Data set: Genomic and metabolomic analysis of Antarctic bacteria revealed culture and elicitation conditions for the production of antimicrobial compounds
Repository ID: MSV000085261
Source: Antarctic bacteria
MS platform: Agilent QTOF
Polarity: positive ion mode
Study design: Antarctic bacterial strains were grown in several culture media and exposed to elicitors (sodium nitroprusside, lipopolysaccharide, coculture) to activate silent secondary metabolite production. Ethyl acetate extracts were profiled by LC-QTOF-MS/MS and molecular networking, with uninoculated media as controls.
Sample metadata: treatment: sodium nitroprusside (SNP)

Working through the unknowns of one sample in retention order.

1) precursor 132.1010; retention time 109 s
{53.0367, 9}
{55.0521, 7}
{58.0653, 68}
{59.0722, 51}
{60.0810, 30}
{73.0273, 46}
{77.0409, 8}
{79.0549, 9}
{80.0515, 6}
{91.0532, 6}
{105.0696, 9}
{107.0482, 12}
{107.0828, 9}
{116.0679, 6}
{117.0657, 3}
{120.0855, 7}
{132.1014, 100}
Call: Composition C6H14NO2+; not identified further. A better scan would help confirm this. (p = 0.98).
Peak assignments: 132.1014 = C6H14NO2+ precursor; 79.0549 = C6H7+; 73.0273 = C3H5O2+; 60.0810 = C3H10N+; 58.0653 = C3H8N+
Structure candidates, most likely first: (2-hydroxy-3-oxopropyl)-trimethylazanium, C[N+](C)(C)CC(O)C=O as [M]+, p=0.17; Beta-alanine betaine, C[N+](C)(C)CCC(=O)[O-] as [M+H]+, p=0.13; something else, p=0.70

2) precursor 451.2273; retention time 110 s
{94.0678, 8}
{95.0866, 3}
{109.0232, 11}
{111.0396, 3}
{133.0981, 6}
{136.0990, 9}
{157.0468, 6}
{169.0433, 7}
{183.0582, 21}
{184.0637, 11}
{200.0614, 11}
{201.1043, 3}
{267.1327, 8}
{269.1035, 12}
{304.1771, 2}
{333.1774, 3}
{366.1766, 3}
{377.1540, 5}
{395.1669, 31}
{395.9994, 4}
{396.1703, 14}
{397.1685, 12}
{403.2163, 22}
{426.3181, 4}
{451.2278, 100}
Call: Composition C22H36NaO8+; not identified further. Another ion of the same compound would help confirm this.

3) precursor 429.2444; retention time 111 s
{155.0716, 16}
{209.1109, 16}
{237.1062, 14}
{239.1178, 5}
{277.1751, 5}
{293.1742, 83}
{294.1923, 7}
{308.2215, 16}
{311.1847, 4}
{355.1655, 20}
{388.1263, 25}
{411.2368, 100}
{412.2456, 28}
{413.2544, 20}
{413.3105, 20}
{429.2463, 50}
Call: C22H37O8+; most likely C22H36O8 as [M+H]+. No structure assigned. A better scan would help confirm this. (p = 0.85).
Peak assignments: 429.2463 = C22H37O8+ precursor; 411.2368 = C22H35O7+; 311.1847 = C17H27O5+; 293.1742 = C17H25O4+

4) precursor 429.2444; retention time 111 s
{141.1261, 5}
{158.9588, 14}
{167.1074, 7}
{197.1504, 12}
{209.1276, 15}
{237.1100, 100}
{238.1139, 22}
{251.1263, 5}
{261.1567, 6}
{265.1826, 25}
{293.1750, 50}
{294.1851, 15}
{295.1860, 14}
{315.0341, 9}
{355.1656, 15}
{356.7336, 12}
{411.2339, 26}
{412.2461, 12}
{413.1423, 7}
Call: C22H37O8+; most likely C22H36O8 as [M+H]+. No structure assigned. A better scan would help confirm this. (p = 0.85).
Peak assignments: 411.2339 = C22H35O7+; 293.1750 = C17H25O4+; 251.1263 = C14H19O4+; 237.1100 = C13H17O4+; 167.1074 = C10H15O2+; 141.1261 = C9H17O+

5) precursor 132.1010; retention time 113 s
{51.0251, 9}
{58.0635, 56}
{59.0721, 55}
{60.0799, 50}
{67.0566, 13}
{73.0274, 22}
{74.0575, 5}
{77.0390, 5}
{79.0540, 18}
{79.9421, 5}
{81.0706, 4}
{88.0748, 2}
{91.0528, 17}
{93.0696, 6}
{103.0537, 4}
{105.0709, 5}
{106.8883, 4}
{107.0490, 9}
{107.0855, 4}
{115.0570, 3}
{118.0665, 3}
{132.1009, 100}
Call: Composition C6H14NO2+; not identified further. A better scan would help confirm this. (p = 0.98).
Peak assignments: 132.1009 = C6H14NO2+ precursor; 88.0748 = C4H10NO+; 79.0540 = C6H7+; 73.0274 = C3H5O2+; 60.0799 = C3H10N+; 58.0635 = C3H8N+
Structure candidates, most likely first: (2-hydroxy-3-oxopropyl)-trimethylazanium, C[N+](C)(C)CC(O)C=O as [M]+, p=0.17; Beta-alanine betaine, C[N+](C)(C)CCC(=O)[O-] as [M+H]+, p=0.13; something else, p=0.70

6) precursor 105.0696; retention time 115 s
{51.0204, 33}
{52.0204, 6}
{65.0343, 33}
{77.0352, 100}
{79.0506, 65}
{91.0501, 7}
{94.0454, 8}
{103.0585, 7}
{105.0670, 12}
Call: Composition C8H9+; not identified further. A better scan would help confirm this. Much of the strong signal is not assigned to this ion.

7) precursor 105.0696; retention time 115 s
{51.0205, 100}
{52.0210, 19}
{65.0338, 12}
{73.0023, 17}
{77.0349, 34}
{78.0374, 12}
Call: Ion formula probably C8H9+. Much of the strong signal is not assigned to this ion.

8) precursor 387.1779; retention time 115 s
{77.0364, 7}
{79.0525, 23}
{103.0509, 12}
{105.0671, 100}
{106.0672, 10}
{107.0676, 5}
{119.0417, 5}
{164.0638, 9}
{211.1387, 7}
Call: Ion formula probably C22H27O6+. A better scan would help confirm this. Much of the strong signal is not assigned to this ion.
